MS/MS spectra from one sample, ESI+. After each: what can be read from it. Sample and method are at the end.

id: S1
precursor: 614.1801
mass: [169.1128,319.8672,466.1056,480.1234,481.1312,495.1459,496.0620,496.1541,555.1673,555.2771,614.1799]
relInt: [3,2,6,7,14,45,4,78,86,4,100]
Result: Ranked ion formulas (unconfirmed): C37H28NO8+ (82% of fragment height). It comes off at 198 s. Collision energy 50.

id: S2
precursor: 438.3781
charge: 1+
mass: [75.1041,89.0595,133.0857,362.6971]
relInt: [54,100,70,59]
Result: Best ion formula, uncertain: C23H52NO6+. This scan alone may not settle the call. It comes off at 199 s. Collision energy 50.

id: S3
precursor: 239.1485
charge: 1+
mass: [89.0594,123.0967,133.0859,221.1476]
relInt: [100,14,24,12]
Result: [M+H]+ of C10H22O6; best candidate, uncertain: pentaethylene glycol, OCCOCCOCCOCCOCCO. It comes off at 194 s. Collision energy 50.
Peaks:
89.0594 C4H9O2+ loss of C6H14O4
133.0859 C6H13O3+ loss of C4H10O3
Structure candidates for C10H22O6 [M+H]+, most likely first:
52% pentaethylene glycol, OCCOCCOCCOCCOCCO
48% other

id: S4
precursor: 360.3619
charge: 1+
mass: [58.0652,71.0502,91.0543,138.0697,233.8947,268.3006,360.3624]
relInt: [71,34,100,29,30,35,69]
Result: [M]+ of C25H46N; a weak lead is Cetalkonium, CCCCCCCCCCCCCCCC[N+](C)(C)Cc1ccccc1 or something close to it. It comes off at 201 s. Collision energy 50.
Peaks:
58.0652 C3H8N+
91.0543 C7H7+
268.3006 C18H38N+ loss of C7H8
360.3624 C25H46N+ (precursor)
Structure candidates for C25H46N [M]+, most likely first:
54% Cetalkonium, CCCCCCCCCCCCCCCC[N+](C)(C)Cc1ccccc1
46% other

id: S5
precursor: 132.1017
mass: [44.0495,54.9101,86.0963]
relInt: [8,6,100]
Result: C6H14NO2+; most likely C6H13NO2 as [M+H]+. No structure assigned. It comes off at 202 s. Collision energy 50.
Peaks:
44.0495 C2H6N+ loss of C4H8O2
86.0963 C5H12N+ loss of CH2O2
Structure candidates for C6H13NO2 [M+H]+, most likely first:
22% Isoleucine, CCC(C)C(N)C(=O)O
4% Leucine, CC(C)CC(N)C(=O)O
74% other

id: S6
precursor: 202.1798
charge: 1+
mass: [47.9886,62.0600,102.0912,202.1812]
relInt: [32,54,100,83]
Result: C11H24NO2+; most likely C11H23NO2 as [M+H]+. No structure assigned. It comes off at 196 s. Collision energy 50.
Peaks:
62.0600 C2H8NO+ loss of C9H16O
102.0912 C5H12NO+ loss of C6H12O
202.1812 C11H24NO2+ (precursor)
Structure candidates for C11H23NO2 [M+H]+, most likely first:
48% 4-Hydroxy-1-(2-hydroxyethyl)-2,2,6,6-tetramethylpiperidine, CC1(C)CC(O)CC(C)(C)N1CCO
52% other

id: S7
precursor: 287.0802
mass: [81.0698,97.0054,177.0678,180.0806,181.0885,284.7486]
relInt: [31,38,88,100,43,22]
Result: Best ion formula, uncertain: C9H21O6P2+. Some main peaks are unassigned, so the spectrum may be mixed. It comes off at 195 s. Collision energy 50.

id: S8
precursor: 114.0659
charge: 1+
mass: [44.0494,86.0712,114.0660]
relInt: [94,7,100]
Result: [M+H]+ of C4H7N3O, probably Creatinine, CN1CC(=O)NC1=N. It comes off at 197 s. Collision energy 50.
Peaks:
44.0494 C2H6N+ loss of C2H2N2O
86.0712 C3H8N3+ loss of CO
114.0660 C4H8N3O+ (precursor)
Structure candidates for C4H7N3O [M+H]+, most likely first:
85% Creatinine, CN1CC(=O)NC1=N
15% other

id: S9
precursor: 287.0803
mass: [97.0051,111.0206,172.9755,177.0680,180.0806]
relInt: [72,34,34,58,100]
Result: Best ion formula, uncertain: C9H21O6P2+. It comes off at 200 s. Collision energy 50.
Peaks:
97.0051 CH6O3P+ loss of C8H15O3P
111.0206 C2H8O3P+ loss of C7H13O3P
172.9755 C2H7O5P2+ loss of C7H14O
177.0680 C7H14O3P+ loss of C2H7O3P

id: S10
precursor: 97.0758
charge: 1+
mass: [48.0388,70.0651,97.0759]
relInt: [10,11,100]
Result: Composition C5H9N2+; not identified further. This scan alone may not settle the call. It comes off at 192 s. Collision energy 50.
Peaks:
70.0651 C4H8N+ loss of HCN
97.0759 C5H9N2+ (precursor)

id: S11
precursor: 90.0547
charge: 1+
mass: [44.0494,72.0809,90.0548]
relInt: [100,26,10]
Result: [M+H]+ of C3H7NO2; best candidate, uncertain: Alanine, CC(N)C(=O)O. It comes off at 200 s. Collision energy 50.
Peaks:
44.0494 C2H6N+ loss of CH2O2
90.0548 C3H8NO2+ (precursor)
Structure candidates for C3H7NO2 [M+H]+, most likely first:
51% Alanine, CC(N)C(=O)O
13% Sarcosine, CNCC(=O)O
36% other

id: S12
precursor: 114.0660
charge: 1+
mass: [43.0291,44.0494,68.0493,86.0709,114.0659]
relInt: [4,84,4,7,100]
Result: [M+H]+ of C4H7N3O, probably Creatinine, CN1CC(=O)NC1=N. It comes off at 192 s. Collision energy 50.
Peaks:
44.0494 C2H6N+ loss of C2H2N2O
86.0709 C3H8N3+ loss of CO
114.0659 C4H8N3O+ (precursor)
Structure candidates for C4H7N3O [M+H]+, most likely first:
85% Creatinine, CN1CC(=O)NC1=N
15% other

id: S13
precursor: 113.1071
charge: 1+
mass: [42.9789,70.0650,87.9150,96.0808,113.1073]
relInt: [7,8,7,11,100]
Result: C6H13N2+; most likely C6H12N2 as [M+H]+. No structure assigned. It comes off at 202 s. Collision energy 50.
Peaks:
70.0650 C4H8N+ loss of C2H5N
96.0808 C6H10N+ loss of NH3
113.1073 C6H13N2+ (precursor)

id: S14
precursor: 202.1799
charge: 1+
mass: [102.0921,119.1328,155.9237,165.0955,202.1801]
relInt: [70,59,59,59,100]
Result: Composition C11H24NO2+; not identified further. This scan alone may not settle the call. Some main peaks are unassigned, so the spectrum may be mixed. It comes off at 201 s. Collision energy 50.

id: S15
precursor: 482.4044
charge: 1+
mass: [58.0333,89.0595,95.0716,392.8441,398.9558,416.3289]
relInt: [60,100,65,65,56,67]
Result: Composition C25H56NO7+; not identified further. This scan alone may not settle the call. Some main peaks are unassigned, so the spectrum may be mixed. It comes off at 196 s. Collision energy 50.

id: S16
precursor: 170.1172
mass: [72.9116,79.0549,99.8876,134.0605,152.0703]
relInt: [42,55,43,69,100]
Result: Best ion formula, uncertain: C9H16NO2+. Some main peaks are unassigned, so the spectrum may be mixed. It comes off at 195 s. Collision energy 50.

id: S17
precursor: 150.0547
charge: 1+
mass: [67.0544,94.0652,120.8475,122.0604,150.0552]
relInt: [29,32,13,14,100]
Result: Composition C8H8NO2+; not identified further. It comes off at 192 s. Collision energy 50.
Peaks:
67.0544 C5H7+ loss of C3HNO2
94.0652 C6H8N+ loss of C2O2
122.0604 C7H8NO+ loss of CO
150.0552 C8H8NO2+ (precursor)
Structure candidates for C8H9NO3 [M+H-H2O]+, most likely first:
30% Pyridoxal, Cc1ncc(CO)c(C=O)c1O
70% other

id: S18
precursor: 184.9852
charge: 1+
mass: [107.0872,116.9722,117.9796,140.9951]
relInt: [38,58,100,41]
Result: Reads as inorganic or metal-containing ion. This scan alone may not settle the call. It comes off at 202 s. Collision energy 50.

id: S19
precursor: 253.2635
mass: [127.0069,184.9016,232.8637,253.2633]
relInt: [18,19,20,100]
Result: Best ion formula, uncertain: C16H33N2+. This scan alone may not settle the call. It comes off at 193 s. Collision energy 50.

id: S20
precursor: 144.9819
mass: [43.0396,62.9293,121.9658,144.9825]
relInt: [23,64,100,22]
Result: Reads as inorganic or metal-containing ion. This scan alone may not settle the call. It comes off at 199 s. Collision energy 50.

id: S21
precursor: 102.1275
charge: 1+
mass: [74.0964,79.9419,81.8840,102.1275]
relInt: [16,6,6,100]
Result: C6H16N+; most likely C6H15N as [M+H]+. No structure assigned. It comes off at 193 s. Collision energy 50.
Peaks:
74.0964 C4H12N+ loss of C2H4
102.1275 C6H16N+ (precursor)
Structure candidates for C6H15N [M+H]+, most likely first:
49% Triethylamine, CCN(CC)CC
7% hexylamine, CCCCCCN
44% other

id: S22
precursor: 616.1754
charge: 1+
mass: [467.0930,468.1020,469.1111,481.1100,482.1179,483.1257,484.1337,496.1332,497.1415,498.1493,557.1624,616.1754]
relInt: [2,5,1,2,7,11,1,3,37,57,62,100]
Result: Ranked ion formulas (unconfirmed): C24H36NNaO14P+ (100% of fragment height). It comes off at 193 s. Collision energy 50.

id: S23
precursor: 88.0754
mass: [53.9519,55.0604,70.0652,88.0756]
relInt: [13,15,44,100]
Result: C4H10NO+; most likely C4H9NO as [M+H]+. No structure assigned. It comes off at 195 s. Collision energy 50.
Peaks:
70.0652 C4H8N+ loss of H2O
88.0756 C4H10NO+ (precursor)
Structure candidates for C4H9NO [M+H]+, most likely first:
19% 2-(1-Aziridinyl)ethanol, OCCN1CC1
4% 1-aminocyclobutan-1-ol, NC1(O)CCC1
77% other

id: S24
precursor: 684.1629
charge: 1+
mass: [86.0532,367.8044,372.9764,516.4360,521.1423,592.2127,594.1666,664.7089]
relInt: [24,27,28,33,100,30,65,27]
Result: Reads as siloxane background ion. This scan alone may not settle the call. It comes off at 202 s. Collision energy 50.

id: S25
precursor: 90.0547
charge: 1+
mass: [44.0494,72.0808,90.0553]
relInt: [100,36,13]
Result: [M+H]+ of C3H7NO2; best candidate, uncertain: Alanine, CC(N)C(=O)O. It comes off at 195 s. Collision energy 50.
Peaks:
44.0494 C2H6N+ loss of CH2O2
90.0553 C3H8NO2+ (precursor)
Structure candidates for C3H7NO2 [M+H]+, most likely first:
51% Alanine, CC(N)C(=O)O
13% Sarcosine, CNCC(=O)O
36% other

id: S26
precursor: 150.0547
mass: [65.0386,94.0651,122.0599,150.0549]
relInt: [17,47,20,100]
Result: Composition C8H8NO2+; not identified further. It comes off at 197 s. Collision energy 50.
Peaks:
65.0386 C5H5+ loss of C3H3NO2
94.0651 C6H8N+ loss of C2O2
122.0599 C7H8NO+ loss of CO
150.0549 C8H8NO2+ (precursor)
Structure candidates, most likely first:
30% Pyridoxal, Cc1ncc(CO)c(C=O)c1O as [M+H-H2O]+
5% 4-(3-oxoprop-1-enyl)-1H-pyrrole-2-carbaldehyde, O=CC=Cc1c[nH]c(C=O)c1 as [M+H]+
65% other

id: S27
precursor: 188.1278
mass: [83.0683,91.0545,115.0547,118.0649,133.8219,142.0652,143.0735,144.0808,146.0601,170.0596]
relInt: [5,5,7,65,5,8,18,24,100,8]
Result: Best ion formula, uncertain: C9H18NO3+. This scan alone may not settle the call. Some main peaks are unassigned, so the spectrum may be mixed. The spectrum may be mixed. It comes off at 196 s. Collision energy 50.

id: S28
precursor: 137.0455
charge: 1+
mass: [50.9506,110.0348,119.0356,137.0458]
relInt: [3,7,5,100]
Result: [M+H]+ of C5H4N4O; a weak lead is Allopurinol, Oc1ncnc2n[nH]cc12 or something close to it. It comes off at 198 s. Collision energy 50.
Peaks:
110.0348 C4H4N3O+ loss of HCN
119.0356 C5H3N4+ loss of H2O
137.0458 C5H5N4O+ (precursor)
Structure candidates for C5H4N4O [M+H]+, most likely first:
49% Allopurinol, Oc1ncnc2n[nH]cc12
5% Hypoxanthine, Oc1ncnc2nc[nH]c12
46% other

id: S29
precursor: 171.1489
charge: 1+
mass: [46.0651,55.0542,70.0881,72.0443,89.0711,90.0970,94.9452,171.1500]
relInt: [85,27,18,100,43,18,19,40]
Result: [M+H]+ of C9H18N2O, probably 3-Cyclohexyl-1,1-dimethylurea, CN(C)C(=O)NC1CCCCC1. It comes off at 196 s. Collision energy 50.
Peaks:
46.0651 C2H8N+ loss of C7H11NO
55.0542 C4H7+ loss of C5H12N2O
72.0443 C3H6NO+ loss of C6H13N
89.0711 C3H9N2O+ loss of C6H10
171.1500 C9H19N2O+ (precursor)
Structure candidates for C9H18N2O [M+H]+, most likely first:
90% 3-Cyclohexyl-1,1-dimethylurea, CN(C)C(=O)NC1CCCCC1
10% other

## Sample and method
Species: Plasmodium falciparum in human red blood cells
Instrument: Thermo Orbitrap Exploris 240
Run details: strain: PfD7-GFP; health: infected; time: 8 h; material: red blood cells; dose: 41 µM; chromatography: HILIC; Atlantis Premier BEH Z-HILIC (100 x 2.1mm, 1.7um)
Study: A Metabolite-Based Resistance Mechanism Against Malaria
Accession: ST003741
